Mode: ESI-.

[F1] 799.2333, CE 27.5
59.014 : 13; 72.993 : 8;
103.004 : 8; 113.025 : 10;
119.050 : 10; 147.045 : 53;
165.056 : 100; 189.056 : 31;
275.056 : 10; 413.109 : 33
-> Small ions: 113.025 C5H5O3-, 103.004 C3H3O4-, 59.014 C2H3O2-.

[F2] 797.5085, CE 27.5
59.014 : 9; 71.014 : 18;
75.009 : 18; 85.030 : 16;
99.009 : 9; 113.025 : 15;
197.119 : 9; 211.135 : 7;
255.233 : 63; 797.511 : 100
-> Small ions: 85.030 C4H5O2-, 75.009 C2H3O3-, 71.014 C3H3O2-.

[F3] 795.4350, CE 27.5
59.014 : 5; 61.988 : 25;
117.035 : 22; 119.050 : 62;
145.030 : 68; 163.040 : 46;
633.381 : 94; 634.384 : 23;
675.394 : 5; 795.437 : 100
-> Small ions: 59.014 C2H3O2-.

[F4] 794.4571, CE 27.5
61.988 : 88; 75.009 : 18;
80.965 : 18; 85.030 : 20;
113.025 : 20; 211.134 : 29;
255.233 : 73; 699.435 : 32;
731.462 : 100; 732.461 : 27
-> Small ions: 113.025 C5H5O3-, 85.030 C4H5O2-, 75.009 C2H3O3-. Possible markers: 113.025 (hexuronic acid or hexose fragment).

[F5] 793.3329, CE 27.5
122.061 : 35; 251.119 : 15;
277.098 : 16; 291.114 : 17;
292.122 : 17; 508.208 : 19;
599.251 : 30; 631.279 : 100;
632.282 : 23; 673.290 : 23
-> Small ions: 122.061 C7H8NO-.

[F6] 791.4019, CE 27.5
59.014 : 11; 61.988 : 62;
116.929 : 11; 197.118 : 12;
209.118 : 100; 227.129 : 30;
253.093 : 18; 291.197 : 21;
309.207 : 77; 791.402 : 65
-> Small ions: 59.014 C2H3O2-.

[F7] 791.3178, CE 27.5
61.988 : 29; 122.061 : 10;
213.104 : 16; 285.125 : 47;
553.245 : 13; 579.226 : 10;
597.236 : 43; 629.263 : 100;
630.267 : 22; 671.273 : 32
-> Small ions: 122.061 C7H8NO-.

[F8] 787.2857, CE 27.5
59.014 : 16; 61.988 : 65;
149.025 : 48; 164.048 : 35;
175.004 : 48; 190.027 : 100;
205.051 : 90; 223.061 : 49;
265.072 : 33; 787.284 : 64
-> Small ions: 59.014 C2H3O2-.

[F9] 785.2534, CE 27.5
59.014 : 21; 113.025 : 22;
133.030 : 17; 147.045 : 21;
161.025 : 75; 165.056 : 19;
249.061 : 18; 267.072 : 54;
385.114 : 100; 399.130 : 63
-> Small ions: 113.025 C5H5O3-, 59.014 C2H3O2-. Possible markers: 113.025 (hexuronic acid or hexose fragment).

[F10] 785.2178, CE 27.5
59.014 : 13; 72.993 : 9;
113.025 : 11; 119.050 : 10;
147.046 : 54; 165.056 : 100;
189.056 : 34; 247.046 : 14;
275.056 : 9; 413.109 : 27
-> Small ions: 113.025 C5H5O3-, 72.993 C2HO3-, 59.014 C2H3O2-.

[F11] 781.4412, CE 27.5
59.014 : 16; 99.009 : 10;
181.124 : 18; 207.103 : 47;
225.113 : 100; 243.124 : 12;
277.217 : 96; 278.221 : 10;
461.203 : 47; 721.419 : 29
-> Small ions: 99.009 C4H3O3-, 59.014 C2H3O2-.

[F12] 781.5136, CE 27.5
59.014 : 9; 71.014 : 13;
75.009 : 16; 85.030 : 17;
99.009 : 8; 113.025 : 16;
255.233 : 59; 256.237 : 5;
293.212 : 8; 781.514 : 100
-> Small ions: 113.025 C5H5O3-, 85.030 C4H5O2-, 75.009 C2H3O3-. Possible markers: 113.025 (hexuronic acid or hexose fragment).

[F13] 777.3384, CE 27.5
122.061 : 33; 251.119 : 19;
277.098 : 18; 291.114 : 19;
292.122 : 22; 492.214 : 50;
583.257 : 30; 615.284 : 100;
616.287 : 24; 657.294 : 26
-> Small ions: 122.061 C7H8NO-.

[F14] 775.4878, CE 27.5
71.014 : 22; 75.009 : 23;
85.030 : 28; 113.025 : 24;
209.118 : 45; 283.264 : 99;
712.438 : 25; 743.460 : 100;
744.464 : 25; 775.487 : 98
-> Small ions: 113.025 C5H5O3-, 85.030 C4H5O2-, 75.009 C2H3O3-. Possible markers: 113.025 (hexuronic acid or hexose fragment).

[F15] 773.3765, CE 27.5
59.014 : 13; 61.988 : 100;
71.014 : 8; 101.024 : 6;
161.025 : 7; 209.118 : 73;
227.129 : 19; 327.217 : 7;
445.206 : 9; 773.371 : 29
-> Small ions: 101.024 C4H5O3-, 71.014 C3H3O2-, 59.014 C2H3O2-.

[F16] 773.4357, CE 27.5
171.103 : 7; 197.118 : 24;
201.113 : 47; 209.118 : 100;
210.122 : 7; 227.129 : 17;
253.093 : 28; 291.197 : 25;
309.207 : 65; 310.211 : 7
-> Small ions: 171.103 C9H15O3-.

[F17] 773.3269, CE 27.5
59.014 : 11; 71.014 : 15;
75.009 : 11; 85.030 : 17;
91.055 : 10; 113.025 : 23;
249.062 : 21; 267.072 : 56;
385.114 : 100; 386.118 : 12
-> Small ions: 113.025 C5H5O3-, 85.030 C4H5O2-, 71.014 C3H3O2-. Possible markers: 113.025 (hexuronic acid or hexose fragment).

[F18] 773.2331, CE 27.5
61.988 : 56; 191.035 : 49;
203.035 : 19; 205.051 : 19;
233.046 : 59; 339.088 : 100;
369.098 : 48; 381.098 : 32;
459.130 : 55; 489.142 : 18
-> No confident match or formula.

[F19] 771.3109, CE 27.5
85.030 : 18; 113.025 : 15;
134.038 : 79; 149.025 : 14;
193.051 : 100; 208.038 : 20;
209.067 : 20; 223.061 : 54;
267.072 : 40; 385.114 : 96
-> Small ions: 113.025 C5H5O3-, 85.030 C4H5O2-. Possible markers: 113.025 (hexuronic acid or hexose fragment).

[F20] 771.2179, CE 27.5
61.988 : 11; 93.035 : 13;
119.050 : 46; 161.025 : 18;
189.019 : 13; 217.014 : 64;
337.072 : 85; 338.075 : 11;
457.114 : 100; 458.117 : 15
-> Small ions: 93.035 C6H5O-.

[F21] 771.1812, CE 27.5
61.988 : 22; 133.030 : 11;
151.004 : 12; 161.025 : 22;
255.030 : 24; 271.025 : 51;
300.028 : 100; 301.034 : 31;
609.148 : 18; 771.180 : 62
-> Unknown.

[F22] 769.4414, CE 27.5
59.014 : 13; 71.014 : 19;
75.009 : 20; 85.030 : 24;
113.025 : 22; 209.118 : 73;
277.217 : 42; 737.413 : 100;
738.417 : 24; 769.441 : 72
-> Small ions: 113.025 C5H5O3-, 85.030 C4H5O2-, 75.009 C2H3O3-. Possible markers: 113.025 (hexuronic acid or hexose fragment).

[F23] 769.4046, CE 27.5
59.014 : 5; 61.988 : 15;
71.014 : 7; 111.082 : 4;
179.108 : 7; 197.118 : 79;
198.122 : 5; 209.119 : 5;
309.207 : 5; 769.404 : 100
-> Small ions: 111.082 C7H11O-, 71.014 C3H3O2-, 59.014 C2H3O2-.

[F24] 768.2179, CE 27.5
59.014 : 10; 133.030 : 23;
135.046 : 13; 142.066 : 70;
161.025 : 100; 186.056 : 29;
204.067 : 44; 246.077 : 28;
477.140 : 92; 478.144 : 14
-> Small ions: 142.066 C10H8N-, 59.014 C2H3O2-.

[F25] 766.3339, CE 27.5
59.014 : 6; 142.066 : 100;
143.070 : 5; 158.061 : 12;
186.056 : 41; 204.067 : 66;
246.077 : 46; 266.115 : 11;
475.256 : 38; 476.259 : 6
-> Small ions: 142.066 C10H8N-, 59.014 C2H3O2-.

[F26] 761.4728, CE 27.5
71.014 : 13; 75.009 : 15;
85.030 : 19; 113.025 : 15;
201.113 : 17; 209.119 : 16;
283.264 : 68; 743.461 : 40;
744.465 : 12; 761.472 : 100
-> Small ions: 113.025 C5H5O3-, 85.030 C4H5O2-, 75.009 C2H3O3-. Possible markers: 113.025 (hexuronic acid or hexose fragment).

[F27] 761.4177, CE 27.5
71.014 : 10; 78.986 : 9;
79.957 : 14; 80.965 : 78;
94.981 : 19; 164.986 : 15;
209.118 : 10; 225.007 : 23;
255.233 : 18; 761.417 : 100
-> Fragments: 225.007 C6H9O7S-, 94.981 CH3O3S-, 80.965 HO3S-. Tentatively the lipid SQDG 29:3;O (C38H66O13S, [M-H]-).

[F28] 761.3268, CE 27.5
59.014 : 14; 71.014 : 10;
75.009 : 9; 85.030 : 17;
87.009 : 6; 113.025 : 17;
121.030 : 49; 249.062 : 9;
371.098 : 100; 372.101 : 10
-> Small ions: 113.025 C5H5O3-, 85.030 C4H5O2-, 59.014 C2H3O2-. Possible markers: 113.025 (hexuronic acid or hexose fragment).

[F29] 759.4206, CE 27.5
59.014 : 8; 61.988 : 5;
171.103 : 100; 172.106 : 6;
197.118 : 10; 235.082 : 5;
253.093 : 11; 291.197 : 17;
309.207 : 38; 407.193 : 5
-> Small ions: 171.103 C9H15O3-, 59.014 C2H3O2-.

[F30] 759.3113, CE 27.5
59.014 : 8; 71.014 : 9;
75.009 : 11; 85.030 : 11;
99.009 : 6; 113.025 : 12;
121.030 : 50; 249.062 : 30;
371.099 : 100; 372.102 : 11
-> Small ions: 113.025 C5H5O3-, 85.030 C4H5O2-, 75.009 C2H3O3-.

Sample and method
Organism listed for the study: Ziziphus jujuba
Instrument: Q Exactive
Project: Reference metabolome of Ziziphus jujuba, several tissues, redundant spectra removed
